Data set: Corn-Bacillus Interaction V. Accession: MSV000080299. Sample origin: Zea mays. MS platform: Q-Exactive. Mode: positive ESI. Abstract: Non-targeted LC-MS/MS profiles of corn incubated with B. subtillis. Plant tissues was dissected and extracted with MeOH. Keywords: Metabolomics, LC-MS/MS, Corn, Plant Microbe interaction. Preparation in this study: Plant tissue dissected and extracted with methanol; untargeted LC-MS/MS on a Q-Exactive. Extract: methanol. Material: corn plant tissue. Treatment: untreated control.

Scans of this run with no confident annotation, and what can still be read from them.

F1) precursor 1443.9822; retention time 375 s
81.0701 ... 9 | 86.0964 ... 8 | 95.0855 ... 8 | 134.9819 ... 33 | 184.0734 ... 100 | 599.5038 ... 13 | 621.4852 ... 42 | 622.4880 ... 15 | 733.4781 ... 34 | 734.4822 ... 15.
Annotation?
Fragments with one fitting formula: 95.0855 C7H11+, 86.0964 C5H12N+, 81.0701 C6H9+.

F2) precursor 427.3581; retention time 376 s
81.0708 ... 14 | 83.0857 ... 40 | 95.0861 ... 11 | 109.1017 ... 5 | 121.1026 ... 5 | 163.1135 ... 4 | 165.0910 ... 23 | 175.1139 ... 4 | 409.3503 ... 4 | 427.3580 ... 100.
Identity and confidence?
The ion is C29H47O2+. Class: Steroids and steroid derivatives. A better scan would help confirm this.
Peak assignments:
427.3580: C29H47O2+ (precursor)
165.0910: C10H13O2+
109.1017: C8H13+
95.0861: C7H11+
83.0857: C6H11+
81.0708: C6H9+

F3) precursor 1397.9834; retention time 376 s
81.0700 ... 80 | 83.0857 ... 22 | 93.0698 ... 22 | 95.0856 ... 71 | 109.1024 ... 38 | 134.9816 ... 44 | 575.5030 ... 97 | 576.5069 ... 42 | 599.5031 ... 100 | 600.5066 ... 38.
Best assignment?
Fragments with one fitting formula: 95.0856 C7H11+, 93.0698 C7H9+, 83.0857 C6H11+, 81.0700 C6H9+.

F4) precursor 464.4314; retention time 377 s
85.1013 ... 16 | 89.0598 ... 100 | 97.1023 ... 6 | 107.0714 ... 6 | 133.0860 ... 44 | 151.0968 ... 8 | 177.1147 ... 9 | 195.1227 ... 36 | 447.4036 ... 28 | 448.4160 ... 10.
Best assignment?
Tentatively 2-[2-[2-(2-octadecoxyethoxy)ethoxy]ethoxy]ethanol, CCCCCCCCCCCCCCCCCCOCCOCCOCCOCCO or a related isomer (C26H54O5, [M+NH4]+). Class: Organooxygen compounds.
Ranked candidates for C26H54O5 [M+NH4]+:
2-[2-[2-(2-octadecoxyethoxy)ethoxy]ethoxy]ethanol, CCCCCCCCCCCCCCCCCCOCCOCCOCCOCCO (69%)
other (31%)
Peak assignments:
447.4036: C26H55O5+
195.1227: C8H19O5+
151.0968: C6H15O4+
85.1013: C6H13+

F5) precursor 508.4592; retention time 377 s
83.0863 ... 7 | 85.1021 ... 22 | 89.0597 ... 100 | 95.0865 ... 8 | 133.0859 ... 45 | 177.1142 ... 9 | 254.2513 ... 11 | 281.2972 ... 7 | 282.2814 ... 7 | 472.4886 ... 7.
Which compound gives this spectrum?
Tentatively 2-[2-[2-[2-(2-octadecoxyethoxy)ethoxy]ethoxy]ethoxy]ethanol, CCCCCCCCCCCCCCCCCCOCCOCCOCCOCCOCCO or a related isomer (C28H58O6, [M+NH4]+). Class: Organooxygen compounds.
Ranked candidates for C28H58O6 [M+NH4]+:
2-[2-[2-[2-(2-octadecoxyethoxy)ethoxy]ethoxy]ethoxy]ethanol, CCCCCCCCCCCCCCCCCCOCCOCCOCCOCCOCCO (56%)
other (44%)
Peak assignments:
95.0865: C7H11+
85.1021: C6H13+
83.0863: C6H11+

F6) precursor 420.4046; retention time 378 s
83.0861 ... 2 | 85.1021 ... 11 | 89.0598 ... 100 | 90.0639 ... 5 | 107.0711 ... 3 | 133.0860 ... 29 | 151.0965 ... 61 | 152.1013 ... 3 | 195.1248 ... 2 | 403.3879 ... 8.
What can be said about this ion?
Tentatively 2-[2-(2-octadecoxyethoxy)ethoxy]ethanol, CCCCCCCCCCCCCCCCCCOCCOCCOCCO or a related isomer (C24H50O4, [M+NH4]+). Class: Organooxygen compounds.
Ranked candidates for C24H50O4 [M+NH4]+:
2-[2-(2-octadecoxyethoxy)ethoxy]ethanol, CCCCCCCCCCCCCCCCCCOCCOCCOCCO (65%)
CC(C)CCCCCCCCCCCCCCCOCCOCCOCCO (in silico) (3%)
other (32%)
Peak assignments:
151.0965: C6H15O4+
85.1021: C6H13+

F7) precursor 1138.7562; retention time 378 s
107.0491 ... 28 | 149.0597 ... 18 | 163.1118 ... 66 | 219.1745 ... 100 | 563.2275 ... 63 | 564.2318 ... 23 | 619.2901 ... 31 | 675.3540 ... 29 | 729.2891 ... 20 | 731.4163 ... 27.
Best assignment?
Best ion formula, uncertain: C69H104NO12+.
Ranked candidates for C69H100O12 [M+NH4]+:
CC(C)(C)c1cc(CCC(=O)OC(OC(=O)CCc2cc(C(C)(C)C)c(O)c(C(C)(C)C)c2)(OC(=O)CCc2cc(C(C)(C)C)c(O)c(C(C)(C)C)c2)OC(=O)CCc2cc(C(C)(C)C)c(O)c(C(C)(C)C)c2)cc(C(C)(C)C)c1O (11%)
CC(C)(C)c1cc(CCC(=O)OCC(COC(=O)CCc2cc(C(C)(C)C)c(O)c(C(C)(C)C)c2)(COC(=O)CCc2cc(C(C)(C)C)c(O)c(C(C)(C)C)c2)COC(=O)CCc2cc(C(C)(C)C)c(O)c(C(C)(C)C)c2)ccc1O (9%)
other (80%)
Peak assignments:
731.4163: C44H59O9+
729.2891: C41H45O12+
675.3540: C40H51O9+
219.1745: C15H23O+
163.1118: C11H15O+
149.0597: C9H9O2+
107.0491: C7H7O+

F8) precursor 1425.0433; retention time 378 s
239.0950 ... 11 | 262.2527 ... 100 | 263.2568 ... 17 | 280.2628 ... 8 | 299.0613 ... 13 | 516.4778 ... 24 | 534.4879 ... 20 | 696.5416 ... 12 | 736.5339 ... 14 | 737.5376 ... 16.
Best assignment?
No confident match or formula.

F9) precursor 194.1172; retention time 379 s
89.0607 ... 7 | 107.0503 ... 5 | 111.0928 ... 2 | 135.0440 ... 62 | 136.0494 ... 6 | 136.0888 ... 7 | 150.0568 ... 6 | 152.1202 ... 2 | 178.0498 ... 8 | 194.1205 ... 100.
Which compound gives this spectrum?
Candidate ion formulas, none certain: C11H16NO2+, score 0.38. Neutral losses: C3H9N to 135.0440. Fragments with one fitting formula: 89.0607 C4H9O2+.

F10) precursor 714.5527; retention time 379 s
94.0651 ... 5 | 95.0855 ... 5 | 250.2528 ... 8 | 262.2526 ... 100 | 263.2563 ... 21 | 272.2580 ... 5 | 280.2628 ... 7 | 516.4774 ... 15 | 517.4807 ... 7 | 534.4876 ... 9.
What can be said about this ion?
A weak lead: HexCer 34:2;O3, C40H75NO9, [M+H]+.
Peak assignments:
534.4876: C34H64NO3+
516.4774: C34H62NO2+
280.2628: C18H34NO+
272.2580: C16H34NO2+
262.2526: C18H32N+
250.2528: C17H32N+
95.0855: C7H11+
94.0651: C6H8N+

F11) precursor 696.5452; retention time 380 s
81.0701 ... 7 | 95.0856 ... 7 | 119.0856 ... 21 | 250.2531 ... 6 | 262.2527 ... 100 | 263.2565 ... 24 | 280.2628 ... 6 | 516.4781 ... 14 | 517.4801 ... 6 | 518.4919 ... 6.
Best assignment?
A weak lead: HexCer 34:3;O2, C40H73NO8, [M+H]+.
Peak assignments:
518.4919: C34H64NO2+
516.4781: C34H62NO2+
280.2628: C18H34NO+
262.2527: C18H32N+
250.2531: C17H32N+
119.0856: C9H11+
95.0856: C7H11+
81.0701: C6H9+

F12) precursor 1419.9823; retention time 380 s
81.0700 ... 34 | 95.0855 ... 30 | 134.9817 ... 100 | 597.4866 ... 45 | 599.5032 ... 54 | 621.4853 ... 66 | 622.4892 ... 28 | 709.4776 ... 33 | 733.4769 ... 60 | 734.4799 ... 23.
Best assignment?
Fragments with one fitting formula: 95.0855 C7H11+, 81.0700 C6H9+.

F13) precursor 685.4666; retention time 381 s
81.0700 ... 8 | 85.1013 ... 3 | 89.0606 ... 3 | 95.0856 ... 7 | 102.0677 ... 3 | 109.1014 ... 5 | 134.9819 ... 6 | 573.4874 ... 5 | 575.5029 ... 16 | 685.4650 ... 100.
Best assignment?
Fragments with one fitting formula: 109.1014 C8H13+, 95.0856 C7H11+, 89.0606 C4H9O2+, 85.1013 C6H13+, 81.0700 C6H9+.

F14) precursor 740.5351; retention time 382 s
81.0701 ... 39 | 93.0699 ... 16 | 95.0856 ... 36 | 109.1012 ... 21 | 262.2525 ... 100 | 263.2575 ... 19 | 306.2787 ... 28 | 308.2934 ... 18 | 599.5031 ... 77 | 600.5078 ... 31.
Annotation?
Best ion formula, uncertain: C41H74NO10+. A better scan would help confirm this.
Peak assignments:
599.5031: C39H67O4+
308.2934: C20H38NO+
306.2787: C20H36NO+
262.2525: C18H32N+
109.1012: C8H13+
95.0856: C7H11+
93.0699: C7H9+
81.0701: C6H9+

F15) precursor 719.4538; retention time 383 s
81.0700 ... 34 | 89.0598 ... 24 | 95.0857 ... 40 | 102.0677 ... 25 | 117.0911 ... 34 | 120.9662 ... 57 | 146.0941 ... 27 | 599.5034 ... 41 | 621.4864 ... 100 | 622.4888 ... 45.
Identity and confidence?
Fragments with one fitting formula: 95.0857 C7H11+, 89.0598 C4H9O2+, 81.0700 C6H9+.

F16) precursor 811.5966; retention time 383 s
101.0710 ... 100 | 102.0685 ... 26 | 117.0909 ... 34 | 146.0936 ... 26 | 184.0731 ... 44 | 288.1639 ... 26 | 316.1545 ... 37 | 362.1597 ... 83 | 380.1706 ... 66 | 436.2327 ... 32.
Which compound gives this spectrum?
Fragments with one fitting formula: 101.0710 C4H9N2O+.

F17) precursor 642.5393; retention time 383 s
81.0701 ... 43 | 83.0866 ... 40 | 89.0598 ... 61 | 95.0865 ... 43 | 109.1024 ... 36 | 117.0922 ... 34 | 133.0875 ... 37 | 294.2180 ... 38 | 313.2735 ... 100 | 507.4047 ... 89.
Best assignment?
Fragments with one fitting formula: 95.0865 C7H11+, 89.0598 C4H9O2+, 83.0866 C6H11+, 81.0701 C6H9+.

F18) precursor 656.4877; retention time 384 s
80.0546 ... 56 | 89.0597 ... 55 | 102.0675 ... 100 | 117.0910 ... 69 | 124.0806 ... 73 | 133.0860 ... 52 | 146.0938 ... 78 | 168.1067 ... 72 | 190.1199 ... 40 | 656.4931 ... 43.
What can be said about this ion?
Fragments with one fitting formula: 89.0597 C4H9O2+.

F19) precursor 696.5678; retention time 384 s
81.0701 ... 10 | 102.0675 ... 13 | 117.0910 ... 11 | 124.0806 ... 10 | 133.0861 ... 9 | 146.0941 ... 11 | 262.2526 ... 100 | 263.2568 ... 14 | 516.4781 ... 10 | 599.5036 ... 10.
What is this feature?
Fragments with one fitting formula: 81.0701 C6H9+.

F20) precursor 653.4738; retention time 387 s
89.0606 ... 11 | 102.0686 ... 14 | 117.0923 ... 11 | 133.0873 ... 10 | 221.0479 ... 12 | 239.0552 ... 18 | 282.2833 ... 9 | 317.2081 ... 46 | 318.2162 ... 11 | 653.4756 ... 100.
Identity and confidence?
Best ion formula, uncertain: C39H66NaO6+.
Peak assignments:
653.4756: C39H66NaO6+ (precursor)
317.2081: C18H30NaO3+
239.0552: C11H11O6+

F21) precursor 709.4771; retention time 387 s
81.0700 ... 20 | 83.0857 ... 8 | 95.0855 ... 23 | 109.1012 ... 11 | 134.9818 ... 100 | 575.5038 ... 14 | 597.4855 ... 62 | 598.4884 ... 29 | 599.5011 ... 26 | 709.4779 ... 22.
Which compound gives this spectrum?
C38H71NaO8P+; most likely C38H71O8P as [M+Na]+. No structure assigned. Class: Glycerophospholipids.
Ranked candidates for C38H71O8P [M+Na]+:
CCCCCC=CCC=CCCCCCCCC(=O)OC(COC(=O)CCCCCCCCCCCCCCC)COP(=O)(O)OC (30%)
CCCC=CCC=CCCCCCCCC(=O)OC(COC(=O)CCCCCCCCCCCCCCCCC)COP(=O)(O)OC (7%)
other (63%)
Peak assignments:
709.4779: C38H71NaO8P+ (precursor)
599.5011: C37H68NaO4+
134.9818: CH5NaO4P+
109.1012: C8H13+
95.0855: C7H11+
83.0857: C6H11+
81.0700: C6H9+

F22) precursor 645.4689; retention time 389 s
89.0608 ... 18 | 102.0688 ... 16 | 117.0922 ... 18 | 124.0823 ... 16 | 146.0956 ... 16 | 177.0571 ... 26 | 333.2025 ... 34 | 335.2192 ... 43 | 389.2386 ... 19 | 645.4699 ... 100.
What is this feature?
Best ion formula, uncertain: C37H66NaO7+. A better scan would help confirm this.

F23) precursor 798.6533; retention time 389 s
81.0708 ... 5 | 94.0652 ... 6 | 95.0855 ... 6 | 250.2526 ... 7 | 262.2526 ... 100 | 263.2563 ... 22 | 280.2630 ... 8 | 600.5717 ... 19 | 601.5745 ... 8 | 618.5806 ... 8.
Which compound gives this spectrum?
A weak lead: HexCer 40:2;O3, C46H87NO9, [M+H]+.
Peak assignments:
618.5806: C40H76NO3+
600.5717: C40H74NO2+
280.2630: C18H34NO+
262.2526: C18H32N+
250.2526: C17H32N+
95.0855: C7H11+
94.0652: C6H8N+
81.0708: C6H9+

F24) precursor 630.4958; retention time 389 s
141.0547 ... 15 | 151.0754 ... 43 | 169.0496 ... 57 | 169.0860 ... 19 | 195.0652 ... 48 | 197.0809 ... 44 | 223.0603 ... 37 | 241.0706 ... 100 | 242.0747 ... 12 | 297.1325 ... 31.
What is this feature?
C35H68NO8+; most likely C35H64O8 as [M+NH4]+. No structure assigned.
Peak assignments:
297.1325: C15H21O6+
241.0706: C11H13O6+
223.0603: C11H11O5+
197.0809: C10H13O4+
195.0652: C10H11O4+
169.0860: C9H13O3+
169.0496: C8H9O4+
151.0754: C9H11O2+
141.0547: C7H9O3+

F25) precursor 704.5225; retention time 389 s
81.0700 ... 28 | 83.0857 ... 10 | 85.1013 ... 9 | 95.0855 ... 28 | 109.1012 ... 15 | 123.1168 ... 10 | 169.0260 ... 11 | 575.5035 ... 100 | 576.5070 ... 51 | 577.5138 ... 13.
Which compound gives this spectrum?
C38H75NO8P+; most likely C38H71O8P as [M+NH4]+. No structure assigned. Class: Glycerophospholipids.
Ranked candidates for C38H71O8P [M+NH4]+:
CCCCCC=CCC=CCCCCCCCC(=O)OC(COC(=O)CCCCCCCCCCCCCCC)COP(=O)(O)OC (30%)
CCCCCC=CCC=CCCCCCCCC(=O)OCC(COP(=O)(O)OC)OC(=O)CCCCCCCCCCCCCCC (in silico) (4%)
other (66%)
Peak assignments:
575.5035: C37H67O4+
169.0260: C4H10O5P+
123.1168: C9H15+
109.1012: C8H13+
95.0855: C7H11+
85.1013: C6H13+
83.0857: C6H11+
81.0700: C6H9+

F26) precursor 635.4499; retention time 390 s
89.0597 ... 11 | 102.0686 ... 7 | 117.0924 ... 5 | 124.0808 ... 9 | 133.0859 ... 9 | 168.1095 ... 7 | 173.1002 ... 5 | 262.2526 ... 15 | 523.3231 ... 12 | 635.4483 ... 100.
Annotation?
Best ion formula, uncertain: C35H64NaO8+. A better scan would help confirm this.

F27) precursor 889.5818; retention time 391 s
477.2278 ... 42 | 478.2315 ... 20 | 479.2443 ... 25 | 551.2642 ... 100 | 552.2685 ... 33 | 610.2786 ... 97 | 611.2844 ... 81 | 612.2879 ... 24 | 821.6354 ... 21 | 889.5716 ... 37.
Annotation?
Not annotated.

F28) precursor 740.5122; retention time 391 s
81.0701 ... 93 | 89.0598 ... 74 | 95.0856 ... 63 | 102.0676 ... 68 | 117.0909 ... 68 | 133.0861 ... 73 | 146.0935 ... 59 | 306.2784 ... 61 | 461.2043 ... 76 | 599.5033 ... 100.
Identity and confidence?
Fragments with one fitting formula: 95.0856 C7H11+, 89.0598 C4H9O2+, 81.0701 C6H9+.

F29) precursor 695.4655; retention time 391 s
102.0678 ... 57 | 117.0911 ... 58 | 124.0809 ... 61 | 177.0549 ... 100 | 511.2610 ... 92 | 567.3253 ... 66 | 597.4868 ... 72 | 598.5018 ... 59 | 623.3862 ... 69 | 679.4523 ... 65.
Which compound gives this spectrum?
Best ion formula, uncertain: C37H69NaO8P+. A better scan would help confirm this. Much of the strong signal is not assigned to this ion.

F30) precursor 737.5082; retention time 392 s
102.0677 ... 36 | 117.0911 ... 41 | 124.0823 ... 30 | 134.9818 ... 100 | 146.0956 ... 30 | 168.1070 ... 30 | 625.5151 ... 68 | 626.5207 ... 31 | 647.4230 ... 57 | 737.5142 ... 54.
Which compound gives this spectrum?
Best ion formula, uncertain: C40H75NaO8P+. Another ion of the same compound would help confirm this.
Peak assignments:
737.5142: C40H75NaO8P+ (precursor)
134.9818: CH5NaO4P+
117.0911: C6H13O2+

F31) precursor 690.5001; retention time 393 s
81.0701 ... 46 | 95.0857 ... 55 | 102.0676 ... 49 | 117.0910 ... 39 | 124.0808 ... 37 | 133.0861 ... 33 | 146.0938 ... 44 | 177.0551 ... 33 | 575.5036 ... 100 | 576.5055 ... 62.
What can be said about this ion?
Best ion formula, uncertain: C33H72NO13+. The call may need more than this one scan.
Peak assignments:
177.0551: C10H9O3+
133.0861: C6H13O3+
117.0910: C6H13O2+
95.0857: C7H11+
81.0701: C6H9+

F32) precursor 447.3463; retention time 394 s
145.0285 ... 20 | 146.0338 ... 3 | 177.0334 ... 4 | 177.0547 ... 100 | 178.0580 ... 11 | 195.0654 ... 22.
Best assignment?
Tentatively octadecyl (E)-3-(4-hydroxy-3-methoxyphenyl)prop-2-enoate, CCCCCCCCCCCCCCCCCCOC(=O)C=Cc1ccc(O)c(OC)c1 or a related isomer (C28H46O4, [M+H]+). Class: Cinnamic acids and derivatives.
Ranked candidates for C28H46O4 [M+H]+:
octadecyl (E)-3-(4-hydroxy-3-methoxyphenyl)prop-2-enoate, CCCCCCCCCCCCCCCCCCOC(=O)C=Cc1ccc(O)c(OC)c1 (56%)
COc1cc(C=CC(=O)OCCCCCCCCCCCCCCCC(C)C)ccc1O (11%)
other (33%)
Peak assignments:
195.0654: C10H11O4+
177.0547: C10H9O3+
145.0285: C9H5O2+

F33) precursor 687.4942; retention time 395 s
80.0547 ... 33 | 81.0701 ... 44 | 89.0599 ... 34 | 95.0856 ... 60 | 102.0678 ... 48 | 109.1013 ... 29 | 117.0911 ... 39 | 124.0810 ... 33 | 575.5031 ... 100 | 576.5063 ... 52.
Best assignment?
C38H72O8P+; most likely C38H71O8P as [M+H]+. No structure assigned. A better scan would help confirm this.
Ranked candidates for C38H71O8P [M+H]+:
CCCCCC=CCC=CCCCCCCCC(=O)OC(COC(=O)CCCCCCCCCCCCCCC)COP(=O)(O)OC (15%)
CCCCCCCC=CCCCCCCCC(=O)OCC(COP(=O)(O)OC)OC(=O)CCCCCCCC=CCCCCCCC (3%)
other (82%)
Peak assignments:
575.5031: C37H67O4+
117.0911: C6H13O2+
109.1013: C8H13+
95.0856: C7H11+
81.0701: C6H9+

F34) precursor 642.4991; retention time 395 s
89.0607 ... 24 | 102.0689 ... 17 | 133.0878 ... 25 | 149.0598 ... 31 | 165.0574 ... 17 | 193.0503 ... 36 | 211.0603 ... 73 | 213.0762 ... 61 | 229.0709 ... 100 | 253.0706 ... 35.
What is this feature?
Best ion formula, uncertain: C36H68NO8+. A better scan would help confirm this.
Peak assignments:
253.0706: C12H13O6+
229.0709: C10H13O6+
213.0762: C10H13O5+
211.0603: C10H11O5+
193.0503: C10H9O4+
165.0574: C12H7N+•
149.0598: C9H9O2+
